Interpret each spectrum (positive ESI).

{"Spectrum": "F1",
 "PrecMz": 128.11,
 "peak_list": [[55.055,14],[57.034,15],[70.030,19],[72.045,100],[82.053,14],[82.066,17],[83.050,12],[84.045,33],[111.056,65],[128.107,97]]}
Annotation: Fragments with one fitting formula: 55.055 C4H7+. Observed at 5.6 min.

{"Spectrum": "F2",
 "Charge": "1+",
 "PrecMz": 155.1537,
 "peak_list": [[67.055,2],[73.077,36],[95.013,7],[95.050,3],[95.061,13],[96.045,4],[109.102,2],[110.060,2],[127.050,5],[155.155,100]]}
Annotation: Fragments with one fitting formula: 109.102 C8H13+, 73.077 C3H9N2+, 67.055 C5H7+. Observed at 5.3 min.

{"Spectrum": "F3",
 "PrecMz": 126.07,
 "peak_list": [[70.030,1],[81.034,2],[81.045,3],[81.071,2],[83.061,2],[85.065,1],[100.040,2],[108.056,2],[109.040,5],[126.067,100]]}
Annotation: Fragments with one fitting formula: 81.071 C6H9+, 81.034 C5H5O+. Observed at 5.3 min.

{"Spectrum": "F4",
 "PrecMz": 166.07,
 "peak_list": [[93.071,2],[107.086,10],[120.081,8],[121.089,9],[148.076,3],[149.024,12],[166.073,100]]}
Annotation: Fragments with one fitting formula: 120.081 C8H10N+, 107.086 C8H11+, 93.071 C7H9+. Often a marker: 120.081 (phenylalanine immonium); isomers are possible. Observed at 5.5 min.

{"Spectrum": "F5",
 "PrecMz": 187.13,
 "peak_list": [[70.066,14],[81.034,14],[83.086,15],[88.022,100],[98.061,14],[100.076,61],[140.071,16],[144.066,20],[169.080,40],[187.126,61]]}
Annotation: Unassigned. Observed at 5.4 min.

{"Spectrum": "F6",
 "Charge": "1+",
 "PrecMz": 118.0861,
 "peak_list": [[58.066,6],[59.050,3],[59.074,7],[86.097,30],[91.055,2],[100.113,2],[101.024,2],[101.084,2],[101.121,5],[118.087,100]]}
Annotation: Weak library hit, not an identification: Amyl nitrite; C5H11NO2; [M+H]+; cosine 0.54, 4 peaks. Fragments with one fitting formula: 86.097 C5H12N+, 59.050 C3H7O+, 58.066 C3H8N+. Often a marker: 86.097 (leucine or isoleucine immonium); isomers are possible. Observed at 5.3 min.

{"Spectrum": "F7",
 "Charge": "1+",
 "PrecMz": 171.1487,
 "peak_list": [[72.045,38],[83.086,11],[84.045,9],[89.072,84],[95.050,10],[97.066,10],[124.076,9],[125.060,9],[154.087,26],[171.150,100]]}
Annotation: Fragments with one fitting formula: 89.072 C3H9N2O+, 83.086 C6H11+, 72.045 C3H6NO+. Observed at 5.6 min.

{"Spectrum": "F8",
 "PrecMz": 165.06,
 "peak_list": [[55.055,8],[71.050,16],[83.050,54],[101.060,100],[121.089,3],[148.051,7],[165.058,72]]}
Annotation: Fragments with one fitting formula: 71.050 C4H7O+, 55.055 C4H7+. Observed at 5.4 min.

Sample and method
Source: Mesorhizobium_sp
Acquired on: Q Exactive
Preparation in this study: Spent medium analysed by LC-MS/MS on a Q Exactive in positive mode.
This injection: strain: URHA0056; treatment: bacterial isolate incubation in plant exudates; method: Q Exactive, positive mode, LC-MS/MS; material: spent medium
Title: Avena isolates exudates uptake
